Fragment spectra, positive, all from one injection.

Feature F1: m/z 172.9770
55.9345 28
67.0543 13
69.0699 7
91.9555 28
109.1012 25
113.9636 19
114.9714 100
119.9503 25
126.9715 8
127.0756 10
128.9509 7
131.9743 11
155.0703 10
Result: Likely inorganic or metal-containing ion. (p = 0.80). tR 2.1 min. Collision energy 25.

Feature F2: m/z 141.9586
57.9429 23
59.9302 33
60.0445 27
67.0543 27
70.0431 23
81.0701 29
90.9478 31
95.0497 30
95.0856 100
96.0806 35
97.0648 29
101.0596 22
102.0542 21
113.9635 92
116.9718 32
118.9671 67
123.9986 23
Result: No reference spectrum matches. No confident formula. Losses from the precursor: CO to 113.9635. tR 2.1 min. Collision energy 25.

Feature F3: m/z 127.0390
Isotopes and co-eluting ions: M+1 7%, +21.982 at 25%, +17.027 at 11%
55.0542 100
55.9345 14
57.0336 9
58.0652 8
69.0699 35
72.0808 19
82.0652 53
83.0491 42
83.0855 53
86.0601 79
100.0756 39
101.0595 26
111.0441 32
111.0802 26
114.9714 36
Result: Fragments: 83.0491 C5H7O+, 57.0336 C3H5O+, 55.0542 C4H7+. Ion formula probably C6H7O3+. Much of the strong signal is not assigned to this ion. tR 2.2 min. Collision energy 25.

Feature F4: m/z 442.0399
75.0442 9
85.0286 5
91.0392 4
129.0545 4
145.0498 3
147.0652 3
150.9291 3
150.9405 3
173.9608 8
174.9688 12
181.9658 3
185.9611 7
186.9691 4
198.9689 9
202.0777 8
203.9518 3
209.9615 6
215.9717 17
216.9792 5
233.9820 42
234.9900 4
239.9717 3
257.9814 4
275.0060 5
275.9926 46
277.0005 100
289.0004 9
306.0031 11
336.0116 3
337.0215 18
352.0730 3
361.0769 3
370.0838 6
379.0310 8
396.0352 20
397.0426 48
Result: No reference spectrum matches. Tentative formulas, best first: C12H16N3O13S+ (score 0.41, explains 97%); C12H18N3O11P2+ (score 0.09, explains 97%). Losses from the precursor: CH2O2 to 396.0352. Low-mass fragments fit 85.0286 C4H5O2+, 75.0442 C3H7O2+. tR 2.2 min. Collision energy 25.

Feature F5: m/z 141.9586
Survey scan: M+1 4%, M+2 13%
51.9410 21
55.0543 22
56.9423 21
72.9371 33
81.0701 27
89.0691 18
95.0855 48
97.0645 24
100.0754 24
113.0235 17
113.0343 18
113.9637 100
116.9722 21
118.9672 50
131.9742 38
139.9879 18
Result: Likely inorganic or metal-containing ion. (p = 0.80). tR 2.3 min. Collision energy 25.

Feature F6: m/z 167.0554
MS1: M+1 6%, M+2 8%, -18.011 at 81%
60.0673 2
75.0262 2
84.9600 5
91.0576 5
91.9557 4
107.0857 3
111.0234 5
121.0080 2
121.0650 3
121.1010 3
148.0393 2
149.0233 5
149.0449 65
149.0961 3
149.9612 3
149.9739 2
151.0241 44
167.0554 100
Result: Likely siloxane background ion. (p = 0.95). tR 2.3 min. Collision energy 25.

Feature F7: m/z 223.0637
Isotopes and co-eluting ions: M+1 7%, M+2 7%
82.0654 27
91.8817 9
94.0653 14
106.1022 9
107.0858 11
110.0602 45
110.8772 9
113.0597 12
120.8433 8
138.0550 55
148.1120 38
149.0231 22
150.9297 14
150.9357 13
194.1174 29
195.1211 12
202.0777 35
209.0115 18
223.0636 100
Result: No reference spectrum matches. No confident formula. Low-mass fragments fit 110.0602 C6H8NO+, 94.0653 C6H8N+, 82.0654 C5H8N+. tR 2.4 min. Collision energy 25.

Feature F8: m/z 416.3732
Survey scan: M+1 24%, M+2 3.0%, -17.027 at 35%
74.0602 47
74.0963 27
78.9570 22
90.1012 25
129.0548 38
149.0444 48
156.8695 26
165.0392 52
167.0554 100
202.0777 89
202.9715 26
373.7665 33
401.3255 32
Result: Ion formula probably C24H50NO4+. A better scan would help confirm this. Much of the strong signal is not assigned to this ion. tR 2.4 min. Collision energy 25.

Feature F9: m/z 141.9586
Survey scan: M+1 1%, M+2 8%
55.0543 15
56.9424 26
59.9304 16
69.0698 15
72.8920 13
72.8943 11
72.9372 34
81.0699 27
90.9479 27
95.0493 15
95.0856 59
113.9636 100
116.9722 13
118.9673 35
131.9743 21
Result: Likely inorganic or metal-containing ion. (p = 0.80). tR 2.4 min. Collision energy 25.

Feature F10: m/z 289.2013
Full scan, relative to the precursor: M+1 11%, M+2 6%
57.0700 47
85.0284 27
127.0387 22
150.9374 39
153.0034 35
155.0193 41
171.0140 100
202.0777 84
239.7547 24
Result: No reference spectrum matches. No confident formula. Low-mass fragments fit 85.0284 C4H5O2+, 57.0700 C4H9+. tR 2.5 min. Collision energy 25.

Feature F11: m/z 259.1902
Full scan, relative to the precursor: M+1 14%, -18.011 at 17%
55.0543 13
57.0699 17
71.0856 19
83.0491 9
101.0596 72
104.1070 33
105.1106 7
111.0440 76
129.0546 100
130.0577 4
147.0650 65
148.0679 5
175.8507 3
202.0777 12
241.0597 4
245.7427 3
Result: Peaks explained: 129.0546 C6H9O3+, 111.0440 C6H7O2+. Likely Mono(2-ethylhexyl) adipate, CCCCC(CC)COC(=O)CCCCC(=O)O or a close isomer (C14H26O4, [M+H]+). (p = 0.82). tR 2.6 min. Collision energy 25.
Chance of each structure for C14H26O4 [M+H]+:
- Mono(2-ethylhexyl) adipate, CCCCC(CC)COC(=O)CCCCC(=O)O (0.20)
- Diisobutyl adipate, CC(C)COC(=O)CCCCC(=O)OCC(C)C (0.04)
- not listed (0.76)

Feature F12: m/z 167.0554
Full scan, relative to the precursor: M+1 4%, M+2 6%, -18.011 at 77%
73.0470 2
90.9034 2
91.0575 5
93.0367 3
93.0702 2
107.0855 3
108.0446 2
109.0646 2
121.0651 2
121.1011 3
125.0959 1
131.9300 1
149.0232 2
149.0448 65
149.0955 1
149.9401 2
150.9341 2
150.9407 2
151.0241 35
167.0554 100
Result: Likely siloxane background ion. (p = 0.95). tR 2.6 min. Collision energy 25.

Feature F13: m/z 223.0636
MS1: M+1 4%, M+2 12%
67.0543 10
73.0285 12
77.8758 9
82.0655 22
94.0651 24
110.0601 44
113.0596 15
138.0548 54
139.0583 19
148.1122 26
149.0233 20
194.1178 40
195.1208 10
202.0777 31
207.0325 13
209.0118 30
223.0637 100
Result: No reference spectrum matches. No confident formula. Low-mass fragments fit 110.0601 C6H8NO+, 94.0651 C6H8N+, 82.0655 C5H8N+. tR 2.6 min. Collision energy 25.

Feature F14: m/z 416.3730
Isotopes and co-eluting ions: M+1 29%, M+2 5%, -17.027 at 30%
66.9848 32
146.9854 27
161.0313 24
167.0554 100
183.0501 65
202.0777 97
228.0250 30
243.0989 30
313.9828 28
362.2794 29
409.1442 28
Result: Ion formula probably C24H50NO4+. A better scan would help confirm this. Much of the strong signal is not assigned to this ion. tR 2.6 min. Collision energy 25.

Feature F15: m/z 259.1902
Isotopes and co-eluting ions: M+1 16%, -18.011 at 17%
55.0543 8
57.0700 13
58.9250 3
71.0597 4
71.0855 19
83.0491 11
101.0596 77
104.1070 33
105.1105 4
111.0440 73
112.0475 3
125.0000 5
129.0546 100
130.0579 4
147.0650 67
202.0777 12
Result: Fragments: 129.0546 C6H9O3+, 111.0440 C6H7O2+, 101.0596 C5H9O2+. Likely Mono(2-ethylhexyl) adipate, CCCCC(CC)COC(=O)CCCCC(=O)O or a close isomer (C14H26O4, [M+H]+). Likely class: Fatty Acyls. (p = 0.82). tR 2.7 min. Collision energy 25.
Chance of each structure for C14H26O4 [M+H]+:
- Mono(2-ethylhexyl) adipate, CCCCC(CC)COC(=O)CCCCC(=O)O (0.20)
- Diisobutyl adipate, CC(C)COC(=O)CCCCC(=O)OCC(C)C (0.04)
- not listed (0.76)

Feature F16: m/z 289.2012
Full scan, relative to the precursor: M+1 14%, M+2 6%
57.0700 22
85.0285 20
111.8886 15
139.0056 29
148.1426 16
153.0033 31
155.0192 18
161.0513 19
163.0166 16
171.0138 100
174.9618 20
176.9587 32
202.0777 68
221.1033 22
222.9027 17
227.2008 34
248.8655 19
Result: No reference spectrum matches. No confident formula. Low-mass fragments fit 85.0285 C4H5O2+, 57.0700 C4H9+. tR 2.7 min. Collision energy 25.

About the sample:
Source: Homo sapiens
MS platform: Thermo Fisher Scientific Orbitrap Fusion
Extract: methanol
Material: breast milk
Clinical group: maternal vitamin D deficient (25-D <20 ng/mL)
Sample metadata: chromatography: Reversed phase; Phenomenex Luna C18 (100 mm x 1 mm, 3-micron, 100 angstrom Pore); vitamin d status: Low; sample source: Maternal Breast Milk MS Ionization
Project: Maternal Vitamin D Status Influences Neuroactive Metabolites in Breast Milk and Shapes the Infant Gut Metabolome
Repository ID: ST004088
